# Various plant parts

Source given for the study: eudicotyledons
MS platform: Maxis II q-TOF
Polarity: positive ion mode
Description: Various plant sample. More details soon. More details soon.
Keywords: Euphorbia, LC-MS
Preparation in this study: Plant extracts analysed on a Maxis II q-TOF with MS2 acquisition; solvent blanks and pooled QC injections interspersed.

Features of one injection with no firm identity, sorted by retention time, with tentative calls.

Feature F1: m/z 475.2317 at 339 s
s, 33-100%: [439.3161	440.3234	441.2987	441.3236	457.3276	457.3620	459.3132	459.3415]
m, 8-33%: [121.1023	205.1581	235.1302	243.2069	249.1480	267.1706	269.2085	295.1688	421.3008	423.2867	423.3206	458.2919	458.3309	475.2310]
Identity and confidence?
Mass differences fit C6H12O6 to 295.1688. Formula: undetermined. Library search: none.

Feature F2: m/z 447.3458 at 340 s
s, 33-100%: [207.1358 [C13H19O2+]	397.3073 [C27H41O2+ loss of CH6O2]	413.3018 [C27H41O3+ loss of CH6O]	415.3181 [C27H43O3+ loss of CH4O]	431.3121 [C27H43O4+ loss of CH4]]
m, 8-33%: [123.0799 [C8H11O+]	187.1462 [C14H19+]	191.1790	201.1608	207.1740 [C14H23O+]	305.2485 [C20H33O2+ loss of C8H14O2]	379.2972 [C27H39O+ loss of CH8O3]	395.2898 [C27H39O2+ loss of CH8O2]	398.3124	411.2919	411.3251 [C28H43O2+ loss of 2 H2O]	412.2933	416.3232	429.2934	430.3017	447.3429 [C28H47O4+ (precursor)]]
w, 0-8%: [147.1167 [C11H15+]]
Annotation?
Ion formula probably C28H47O4+.

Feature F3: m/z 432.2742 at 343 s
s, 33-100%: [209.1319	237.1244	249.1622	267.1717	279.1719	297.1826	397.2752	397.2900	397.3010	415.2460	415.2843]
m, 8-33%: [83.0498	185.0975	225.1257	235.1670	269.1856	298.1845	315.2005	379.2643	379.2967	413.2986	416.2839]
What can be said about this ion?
Ion C25H38NO5+, likely [M+NH4]+ of C25H34O5; structure open.

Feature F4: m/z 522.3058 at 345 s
s, 33-100%: [83.0492 [C5H7O+]	313.1776 [C20H25O3+]	373.1980 [C22H29O5+ loss of C6H15NO3]]
m, 8-33%: [255.1354 [C17H19O2+]	267.1744 [C19H23O+]	285.1844 [C19H25O2+]	295.1695	314.1804	327.1962 [C21H27O3+ loss of C7H17NO5]	331.1891 [C20H27O4+ loss of C8H17NO4]	374.2045	469.3253	487.3350	505.3478]
w, 0-8%: [109.1018 [C8H13+]	225.1288 [C16H17O+]	229.1228 [C15H17O2+]	229.1586 [C16H21O+]	345.2035 [C21H29O4+ loss of C7H15NO4]	453.3329	471.3443	486.3294]
What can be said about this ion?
Ion formula probably C28H44NO8+.
Ranked candidates for C28H40O8 [M+NH4]+: CC=C(C)C(=O)OC1C(C)=CC23OC2(CC(C)C3O)C(=O)C(C)C(OC(C)=O)C2C(C1OC)C2(C)C (0.09); CC=C(C)C(=O)OC1C(C)=CC23OC2(CC(C)C3OC(C)=O)C(=O)C(C)C(O)C2C(C1OC)C2(C)C (0.05); other (0.86)

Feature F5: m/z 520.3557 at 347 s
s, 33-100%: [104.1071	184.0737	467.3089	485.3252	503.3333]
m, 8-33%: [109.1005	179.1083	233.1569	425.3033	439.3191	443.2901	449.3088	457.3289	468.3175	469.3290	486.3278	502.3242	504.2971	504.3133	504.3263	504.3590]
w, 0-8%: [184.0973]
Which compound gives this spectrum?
Fragments with one fitting formula: 104.1071 C5H14NO+. Possible markers: 104.1071 (choline). Formula: undetermined. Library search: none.

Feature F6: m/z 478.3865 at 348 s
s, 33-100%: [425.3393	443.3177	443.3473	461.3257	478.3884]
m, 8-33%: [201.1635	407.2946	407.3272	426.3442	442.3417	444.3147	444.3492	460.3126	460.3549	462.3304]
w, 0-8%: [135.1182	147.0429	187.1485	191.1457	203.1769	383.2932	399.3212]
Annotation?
Mass differences fit H2O + NH3 to 443.3473. Formula: undetermined. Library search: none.

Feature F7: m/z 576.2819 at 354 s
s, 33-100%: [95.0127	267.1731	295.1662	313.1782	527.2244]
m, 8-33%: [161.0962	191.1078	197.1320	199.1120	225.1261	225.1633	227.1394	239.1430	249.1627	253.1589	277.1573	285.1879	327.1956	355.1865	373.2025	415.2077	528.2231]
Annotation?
Mass differences fit C8H13NO5 to 373.2025. Ranked ion formulas (unconfirmed): C27H46NO10S+ 0.12. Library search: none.

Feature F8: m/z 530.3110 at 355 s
s, 33-100%: [149.0946 [C10H13O+]	293.1512 [C20H21O2+]	311.1629 [C20H23O3+]	495.2706 [C30H39O6+ loss of H2O + NH3]]
m, 8-33%: [107.0486 [C7H7O+]	193.0855 [C11H13O3+]	201.0901 [C13H13O2+]	223.1478 [C17H19+]	227.1067 [C15H15O2+]	245.1166 [C15H17O3+]	265.1590 [C19H21O+]	275.1393 [C20H19O+]	283.1675 [C19H23O2+]	312.1640	329.1735 [C20H25O4+]	477.2684	495.3290	496.2764	513.3228	530.3171]
w, 0-8%: [121.1022	213.1254 [C15H17O+]]
Best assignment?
Ion formula probably C30H44NO7+.

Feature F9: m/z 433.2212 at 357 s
s, 33-100%: [285.1851 [C19H25O2+ loss of C5H8O5]	313.1793 [C20H25O3+ loss of C4H8O4]	373.2003 [C22H29O5+ loss of C2H4O2]	399.2897	415.3133	417.2974	433.2230 [C24H33O7+ (precursor)]]
m, 8-33%: [121.1016	135.0822	149.0980	161.0962 [C11H13O+]	165.0930	189.1251 [C13H17O+]	227.1403 [C16H19O+]	229.1599 [C16H21O+]	267.1745 [C19H23O+ loss of C5H10O6]	295.1664 [C20H23O2+ loss of C4H10O5]	331.1891 [C20H27O4+ loss of C4H6O3]	397.2700	397.3082	416.2863	416.3201]
Which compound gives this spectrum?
Ion formula probably C24H33O7+.

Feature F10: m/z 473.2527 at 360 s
s, 33-100%: [267.1726 [C19H23O+]	285.1855 [C19H25O2+ loss of C8H12O5]	455.3193	455.3494	473.2529 [C27H37O7+ (precursor)]]
m, 8-33%: [83.0491 [C5H7O+]	109.1007 [C8H13+]	121.1020	187.1117 [C13H15O+]	201.1283 [C14H17O+]	229.1247	229.1582 [C16H21O+]	257.1894 [C18H25O+]	295.1664 [C20H23O2+ loss of C7H14O5]	313.1775 [C20H25O3+ loss of C7H12O4]	331.1895 [C20H27O4+ loss of C7H10O3]	437.3037	437.3383	439.3179	456.3199	456.3544	457.3304]
What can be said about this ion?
Ion formula probably C27H37O7+.

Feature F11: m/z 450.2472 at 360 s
s, 33-100%: [187.1118 [C13H15O+]	229.1588 [C16H21O+]]
m, 8-33%: [188.1141	225.1308 [C9H21O6+]	229.1227 [C15H17O2+]	267.1740 [C19H23O+ loss of C5H13NO6]	285.1848 [C19H25O2+ loss of C5H11NO5]	313.1771 [C20H25O3+ loss of C4H11NO4]	397.3100	415.2820	415.3210	433.2946	433.3274]
w, 0-8%: [230.1605	239.1427 [C17H19O+]	295.1703	314.1806	373.2774	397.2745	414.3069	416.3318	432.3199]
What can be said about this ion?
Ion formula probably C24H36NO7+. Another ion of the same compound would help confirm this.

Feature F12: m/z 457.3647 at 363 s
s, 33-100%: [439.3552 [C30H47O2+ loss of H2O]	457.3634 [C30H49O3+ (precursor)]]
m, 8-33%: [161.1328	189.1624	221.1524 [C14H21O2+]	339.2661 [C24H35O+ loss of C6H14O2]	421.2973	421.3434 [C30H45O+ loss of 2 H2O]	422.3558	440.3607	441.3015	441.3686]
w, 0-8%: [133.0988	147.1208	151.1099 [C10H15O+]	163.1458	191.1808	205.1568 [C14H21O+]	215.1797 [C16H23+]	379.2987 [C27H39O+ loss of C3H10O2]	405.2792	421.2808]
What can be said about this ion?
Ion formula probably C30H49O3+.

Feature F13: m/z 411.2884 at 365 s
s, 33-100%: [411.2886 [C27H39O3+ (precursor)]]
m, 8-33%: [191.1066 [C12H15O2+]	205.1577 [C14H21O+]]
w, 0-8%: [121.1014	123.1153	147.1166 [C11H15+]	159.1185	163.1109 [C11H15O+]	164.1152	187.1501	189.1241	192.1093	206.1569	207.1364 [C13H19O2+]	209.1142	376.2542	376.2903	393.2686]
What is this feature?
Ion formula probably C27H39O3+. Possibly formed in the source.

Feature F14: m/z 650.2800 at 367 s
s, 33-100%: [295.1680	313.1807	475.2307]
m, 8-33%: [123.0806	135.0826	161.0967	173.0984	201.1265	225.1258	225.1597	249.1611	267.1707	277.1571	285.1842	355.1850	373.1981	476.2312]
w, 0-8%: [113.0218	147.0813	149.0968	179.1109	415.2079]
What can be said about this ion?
Ranked ion formulas (unconfirmed): C27H49NNaO13S+ 0.11. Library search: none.

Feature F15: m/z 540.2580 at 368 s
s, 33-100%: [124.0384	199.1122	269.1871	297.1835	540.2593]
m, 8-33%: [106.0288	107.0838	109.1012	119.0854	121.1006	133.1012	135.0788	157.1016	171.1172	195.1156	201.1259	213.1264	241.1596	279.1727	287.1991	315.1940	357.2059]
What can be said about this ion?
Ranked ion formulas (unconfirmed): C30H38NO8+ 0.22. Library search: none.
